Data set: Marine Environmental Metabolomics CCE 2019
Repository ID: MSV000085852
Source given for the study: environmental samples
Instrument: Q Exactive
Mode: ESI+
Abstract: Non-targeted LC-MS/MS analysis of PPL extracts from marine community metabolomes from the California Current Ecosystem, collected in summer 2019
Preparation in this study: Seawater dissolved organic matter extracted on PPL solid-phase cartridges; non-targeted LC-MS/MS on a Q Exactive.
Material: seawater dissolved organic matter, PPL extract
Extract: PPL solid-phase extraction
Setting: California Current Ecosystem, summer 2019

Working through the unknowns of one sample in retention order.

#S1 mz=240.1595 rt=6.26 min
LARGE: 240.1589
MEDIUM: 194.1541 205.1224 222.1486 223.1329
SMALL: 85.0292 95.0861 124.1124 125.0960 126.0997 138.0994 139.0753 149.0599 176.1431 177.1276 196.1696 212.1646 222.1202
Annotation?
Neutral losses: NH3 to 223.1329, H2O + NH3 to 205.1224, CO2 to 196.1696, CH2O2 to 194.1541. Fragments with one fitting formula: 124.1124 C8H14N+, 95.0861 C7H11+, 85.0292 C4H5O2+.

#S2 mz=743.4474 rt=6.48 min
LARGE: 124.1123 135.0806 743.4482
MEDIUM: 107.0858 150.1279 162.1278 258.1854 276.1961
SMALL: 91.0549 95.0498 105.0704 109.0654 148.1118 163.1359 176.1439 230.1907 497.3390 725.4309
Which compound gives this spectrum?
Fragments with one fitting formula: 162.1278 C11H16N+, 150.1279 C10H16N+, 135.0806 C9H11O+, 124.1123 C8H14N+, 107.0858 C8H11+, 105.0704 C8H9+, 95.0498 C6H7O+. Tentative formulas, best first: C41H63N2O10+ (93% of fragment height).

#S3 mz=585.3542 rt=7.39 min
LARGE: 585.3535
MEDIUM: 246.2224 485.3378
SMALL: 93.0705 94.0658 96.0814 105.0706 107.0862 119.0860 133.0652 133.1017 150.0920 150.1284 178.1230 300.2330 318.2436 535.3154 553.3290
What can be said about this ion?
C33H49N2O7+; most likely C33H48N2O7 as [M+H]+. No structure assigned. (p = 0.83).
Peak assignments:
  93.0705: C7H9+
  94.0658: C6H8N+
  96.0814: C6H10N+
  105.0706: C8H9+
  107.0862: C8H11+
  119.0860: C9H11+
  133.0652: C9H9O+
  133.1017: C10H13+
  150.0920: C9H12NO+
  150.1284: C10H16N+
  178.1230: C11H16NO+
  246.2224: C17H28N+
  300.2330: C20H30NO+
  318.2436: C20H32NO2+
  485.3378: C29H45N2O4+ (C4H4O3 lost)
  553.3290: C32H45N2O6+ (CH4O lost)
  585.3535: precursor

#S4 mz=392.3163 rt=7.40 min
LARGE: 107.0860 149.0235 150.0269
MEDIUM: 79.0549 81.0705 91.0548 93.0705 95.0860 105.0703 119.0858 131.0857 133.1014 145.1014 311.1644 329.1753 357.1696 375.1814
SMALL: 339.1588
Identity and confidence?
Tentative composition C24H42NO3+. (p = 0.80).
Peak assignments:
  79.0549: C6H7+
  81.0705: C6H9+
  91.0548: C7H7+
  93.0705: C7H9+
  95.0860: C7H11+
  105.0703: C8H9+
  107.0860: C8H11+
  119.0858: C9H11+
  131.0857: C10H11+
  133.1014: C10H13+
  149.0235: C8H5O3+

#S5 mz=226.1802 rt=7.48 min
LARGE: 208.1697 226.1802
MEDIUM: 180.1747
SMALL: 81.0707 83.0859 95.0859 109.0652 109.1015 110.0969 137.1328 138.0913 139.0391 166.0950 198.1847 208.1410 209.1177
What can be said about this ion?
C13H24NO2+; most likely C13H23NO2 as [M+H]+. No structure assigned. (p = 0.85).
Peak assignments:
  81.0707: C6H9+ (C7H15NO2 lost)
  83.0859: C6H11+ (C7H13NO2 lost)
  95.0859: C7H11+ (C6H13NO2 lost)
  109.0652: C7H9O+ (C6H15NO lost)
  110.0969: C7H12N+ (C6H12O2 lost)
  138.0913: C8H12NO+ (C5H12O lost)
  180.1747: C12H22N+ (CH2O2 lost)
  208.1697: C13H22NO+ (H2O lost)
  226.1802: precursor

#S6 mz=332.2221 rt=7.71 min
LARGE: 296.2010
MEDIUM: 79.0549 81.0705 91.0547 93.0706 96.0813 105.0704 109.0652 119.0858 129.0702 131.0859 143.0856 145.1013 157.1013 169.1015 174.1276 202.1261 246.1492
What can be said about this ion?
The ion is C20H30NO3+. (p = 1.00).
Peak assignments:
  79.0549: C6H7+
  81.0705: C6H9+
  91.0547: C7H7+
  93.0706: C7H9+
  96.0813: C6H10N+
  105.0704: C8H9+
  109.0652: C7H9O+
  119.0858: C9H11+
  129.0702: C10H9+
  131.0859: C10H11+
  143.0856: C11H11+ (C9H19NO3 lost)
  157.1013: C12H13+ (C8H17NO3 lost)
  169.1015: C13H13+ (C7H17NO3 lost)
  174.1276: C12H16N+ (C8H14O3 lost)
  246.1492: C15H20NO2+ (C5H10O lost)

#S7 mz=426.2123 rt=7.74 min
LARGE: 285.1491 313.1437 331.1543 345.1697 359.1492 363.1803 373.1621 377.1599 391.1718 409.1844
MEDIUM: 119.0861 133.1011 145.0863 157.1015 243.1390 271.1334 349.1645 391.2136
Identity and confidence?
C21H32NO8+; most likely C21H28O8 as [M+NH4]+. No structure assigned. (p = 0.96).
Peak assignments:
  119.0861: C9H11+
  133.1011: C10H13+
  157.1015: C12H13+
  243.1390: C16H19O2+ (C5H13NO6 lost)
  285.1491: C18H21O3+ (C3H11NO5 lost)
  313.1437: C19H21O4+ (C2H11NO4 lost)
  331.1543: C19H23O5+ (C2H9NO3 lost)
  359.1492: C20H23O6+ (CH9NO2 lost)
  377.1599: C20H25O7+ (CH7NO lost)

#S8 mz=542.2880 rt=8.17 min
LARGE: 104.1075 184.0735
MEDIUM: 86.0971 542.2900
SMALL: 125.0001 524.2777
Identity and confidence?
Tentative formulas, best first: C27H45NO8P+ (100% of fragment height). If C27H45NO8P+: fragment formulas: 524.2777 C27H43NO7P+, 184.0735 C5H15NO4P+, 125.0001 C2H6O4P+, 104.1075 C5H14NO+, 86.0971 C5H12N+.

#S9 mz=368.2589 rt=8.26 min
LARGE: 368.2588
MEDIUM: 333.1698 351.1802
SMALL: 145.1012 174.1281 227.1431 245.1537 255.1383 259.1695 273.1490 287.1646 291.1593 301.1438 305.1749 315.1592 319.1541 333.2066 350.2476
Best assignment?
Fragments with one fitting formula: 174.1281 C12H16N+.

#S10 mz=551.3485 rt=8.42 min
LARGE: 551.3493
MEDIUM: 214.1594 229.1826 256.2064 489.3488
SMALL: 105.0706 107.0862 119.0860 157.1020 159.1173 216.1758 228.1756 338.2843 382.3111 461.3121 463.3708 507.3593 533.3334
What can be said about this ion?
Neutral losses: CO2 to 507.3593. Fragments with one fitting formula: 159.1173 C12H15+, 157.1020 C12H13+, 119.0860 C9H11+, 107.0862 C8H11+, 105.0706 C8H9+.

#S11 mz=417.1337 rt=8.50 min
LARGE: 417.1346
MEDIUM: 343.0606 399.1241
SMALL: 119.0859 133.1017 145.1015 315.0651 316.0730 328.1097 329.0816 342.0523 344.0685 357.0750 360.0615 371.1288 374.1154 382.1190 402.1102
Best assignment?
C25H21O6+; most likely C25H20O6 as [M+H]+. No structure assigned. (p = 0.81).
Peak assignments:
  119.0859: C9H11+
  133.1017: C10H13+
  328.1097: C22H16O3+•
  329.0816: C21H13O4+ (C4H8O2 lost)
  343.0606: C21H11O5+ (C4H10O lost)
  344.0685: C21H12O5+•
  371.1288: C24H19O4+ (CH2O2 lost)
  374.1154: C23H18O5+•
  399.1241: C25H19O5+ (H2O lost)
  402.1102: C24H18O6+•
  417.1346: precursor

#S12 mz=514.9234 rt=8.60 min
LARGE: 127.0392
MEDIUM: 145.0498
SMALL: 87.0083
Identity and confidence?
Fragments with one fitting formula: 127.0392 C6H7O3+, 87.0083 C3H3O3+.

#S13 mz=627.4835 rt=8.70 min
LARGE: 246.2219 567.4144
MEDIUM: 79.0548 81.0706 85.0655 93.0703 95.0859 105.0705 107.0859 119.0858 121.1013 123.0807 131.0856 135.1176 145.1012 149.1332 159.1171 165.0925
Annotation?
Tentative composition C36H67O8+. This spectrum alone may not be enough to confirm it. (p = 0.51).
Peak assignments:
  79.0548: C6H7+
  81.0706: C6H9+
  85.0655: C5H9O+
  93.0703: C7H9+
  95.0859: C7H11+
  105.0705: C8H9+
  107.0859: C8H11+
  119.0858: C9H11+
  121.1013: C9H13+
  123.0807: C8H11O+
  131.0856: C10H11+
  135.1176: C10H15+
  149.1332: C11H17+
  159.1171: C12H15+
  165.0925: C10H13O2+

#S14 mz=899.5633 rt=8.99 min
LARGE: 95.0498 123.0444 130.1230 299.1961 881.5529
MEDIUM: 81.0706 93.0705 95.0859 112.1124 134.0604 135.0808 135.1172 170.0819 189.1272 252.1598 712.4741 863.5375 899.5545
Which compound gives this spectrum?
Tentative composition C50H79N2O12+. (p = 0.61).
Peak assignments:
  81.0706: C6H9+
  93.0705: C7H9+
  95.0498: C6H7O+
  95.0859: C7H11+
  112.1124: C7H14N+
  123.0444: C7H7O2+
  130.1230: C7H16NO+
  134.0604: C8H8NO+
  135.0808: C9H11O+
  135.1172: C10H15+
  170.0819: C8H12NO3+
  189.1272: C13H17O+
  252.1598: C14H22NO3+
  881.5529: C50H77N2O11+ (H2O lost)

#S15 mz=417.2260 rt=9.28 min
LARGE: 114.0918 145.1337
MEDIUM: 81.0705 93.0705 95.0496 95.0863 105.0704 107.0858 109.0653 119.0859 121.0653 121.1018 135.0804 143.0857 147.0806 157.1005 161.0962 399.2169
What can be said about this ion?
Neutral losses: H2O to 399.2169. Fragments with one fitting formula: 143.0857 C11H11+, 121.1018 C9H13+, 121.0653 C8H9O+, 119.0859 C9H11+, 114.0918 C6H12NO+, 109.0653 C7H9O+, 107.0858 C8H11+, 105.0704 C8H9+, 95.0863 C7H11+, 95.0496 C6H7O+, 93.0705 C7H9+, 81.0705 C6H9+.

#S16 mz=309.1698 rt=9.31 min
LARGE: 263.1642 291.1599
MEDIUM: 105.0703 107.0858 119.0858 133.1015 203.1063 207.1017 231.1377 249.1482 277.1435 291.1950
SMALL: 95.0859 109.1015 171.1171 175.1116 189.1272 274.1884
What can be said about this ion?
C17H25O5+; most likely C17H24O5 as [M+H]+. No structure assigned. (p = 0.87).
Peak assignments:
  95.0859: C7H11+
  105.0703: C8H9+
  107.0858: C8H11+
  109.1015: C8H13+
  119.0858: C9H11+ (C8H14O5 lost)
  133.1015: C10H13+ (C7H12O5 lost)
  171.1171: C13H15+ (C4H10O5 lost)
  175.1116: C12H15O+ (C5H10O4 lost)
  189.1272: C13H17O+ (C4H8O4 lost)
  207.1017: C12H15O3+ (C5H10O2 lost)
  291.1599: C17H23O4+ (H2O lost)

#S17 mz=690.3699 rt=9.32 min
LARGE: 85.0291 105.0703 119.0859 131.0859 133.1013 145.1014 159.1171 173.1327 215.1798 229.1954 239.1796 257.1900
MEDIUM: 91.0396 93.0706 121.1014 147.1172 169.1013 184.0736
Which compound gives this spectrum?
Fragments with one fitting formula: 173.1327 C13H17+, 169.1013 C13H13+, 159.1171 C12H15+, 147.1172 C11H15+, 133.1013 C10H13+, 131.0859 C10H11+, 121.1014 C9H13+, 119.0859 C9H11+, 105.0703 C8H9+, 93.0706 C7H9+, 91.0396 C3H7O3+, 85.0291 C4H5O2+.

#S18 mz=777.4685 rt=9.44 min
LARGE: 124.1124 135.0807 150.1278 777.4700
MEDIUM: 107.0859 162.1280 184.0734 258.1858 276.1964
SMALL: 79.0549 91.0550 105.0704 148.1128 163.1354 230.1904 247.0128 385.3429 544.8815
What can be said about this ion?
Fragments with one fitting formula: 162.1280 C11H16N+, 150.1278 C10H16N+, 148.1128 C10H14N+, 135.0807 C9H11O+, 124.1124 C8H14N+, 107.0859 C8H11+, 105.0704 C8H9+, 91.0550 C7H7+, 79.0549 C6H7+.

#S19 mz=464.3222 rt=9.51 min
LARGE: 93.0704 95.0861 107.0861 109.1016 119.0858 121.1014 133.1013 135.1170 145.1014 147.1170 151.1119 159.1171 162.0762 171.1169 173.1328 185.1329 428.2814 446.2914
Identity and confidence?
Tentative formulas, best first: C23H46NO8+ (85% of fragment height). If C23H46NO8+: assigned ions: 185.1329 C14H17+, 173.1328 C13H17+, 171.1169 C13H15+, 162.0762 C6H12NO4+, 159.1171 C12H15+, 151.1119 C10H15O+, 147.1170 C11H15+, 135.1170 C10H15+, 133.1013 C10H13+, 121.1014 C9H13+, 119.0858 C9H11+, 109.1016 C8H13+, 107.0861 C8H11+, 95.0861 C7H11+, 93.0704 C7H9+.

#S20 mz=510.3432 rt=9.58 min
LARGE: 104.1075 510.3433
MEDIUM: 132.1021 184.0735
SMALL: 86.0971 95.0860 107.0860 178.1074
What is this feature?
[M+H]+ of C28H47NO7; probably LDGCC 18:4, CCC=CCC=CCC=CCC=CCCCCC(=O)OCC(O)COC(OCC[N+](C)(C)C)C(=O)[O-] or a near isomer. (p = 0.73).
Peak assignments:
  86.0971: C5H12N+
  104.1075: C5H14NO+
  132.1021: C6H14NO2+
  178.1074: C7H16NO4+
  184.0735: C9H12O4+•
  510.3433: precursor

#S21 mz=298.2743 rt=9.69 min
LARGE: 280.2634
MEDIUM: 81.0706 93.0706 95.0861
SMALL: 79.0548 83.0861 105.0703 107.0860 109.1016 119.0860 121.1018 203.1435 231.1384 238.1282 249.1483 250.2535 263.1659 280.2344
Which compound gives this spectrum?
The ion is C18H36NO2+.

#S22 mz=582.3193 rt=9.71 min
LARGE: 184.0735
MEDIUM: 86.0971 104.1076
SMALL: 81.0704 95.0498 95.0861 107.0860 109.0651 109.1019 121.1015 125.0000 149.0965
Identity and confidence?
Tentative composition C28H50NNaO8P+. This ion alone may not settle the call. (p = 0.60).
Peak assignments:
  86.0971: C5H12N+
  104.1076: C5H14NO+

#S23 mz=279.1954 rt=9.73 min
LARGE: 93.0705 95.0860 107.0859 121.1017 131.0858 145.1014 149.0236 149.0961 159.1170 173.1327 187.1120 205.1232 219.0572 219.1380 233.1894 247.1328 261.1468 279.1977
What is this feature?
The ion is C17H27O3+. (p = 1.00).
Peak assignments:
  93.0705: C7H9+ (C10H18O3 lost)
  95.0860: C7H11+ (C10H16O3 lost)
  107.0859: C8H11+ (C9H16O3 lost)
  121.1017: C9H13+ (C8H14O3 lost)
  131.0858: C10H11+ (C7H16O3 lost)
  149.0961: C10H13O+ (C7H14O2 lost)
  159.1170: C12H15+ (C5H12O3 lost)
  173.1327: C13H17+ (C4H10O3 lost)
  205.1232: C13H17O2+ (C4H10O lost)
  219.1380: C14H19O2+ (C3H8O lost)
  279.1977: precursor

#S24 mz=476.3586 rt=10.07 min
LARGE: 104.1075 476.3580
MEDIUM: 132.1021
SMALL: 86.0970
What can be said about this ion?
Tentative composition C25H50NO7+. (p = 0.72).
Peak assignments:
  104.1075: C5H14NO+
  132.1021: C6H14NO2+
  476.3580: precursor

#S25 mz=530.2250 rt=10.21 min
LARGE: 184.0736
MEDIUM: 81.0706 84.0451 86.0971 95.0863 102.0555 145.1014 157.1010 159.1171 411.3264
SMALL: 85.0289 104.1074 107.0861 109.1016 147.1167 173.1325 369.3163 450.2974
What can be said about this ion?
Fragments with one fitting formula: 159.1171 C12H15+, 109.1016 C8H13+, 107.0861 C8H11+, 104.1074 C5H14NO+, 102.0555 C4H8NO2+, 95.0863 C7H11+, 86.0971 C5H12N+, 85.0289 C4H5O2+, 84.0451 C4H6NO+, 81.0706 C6H9+.
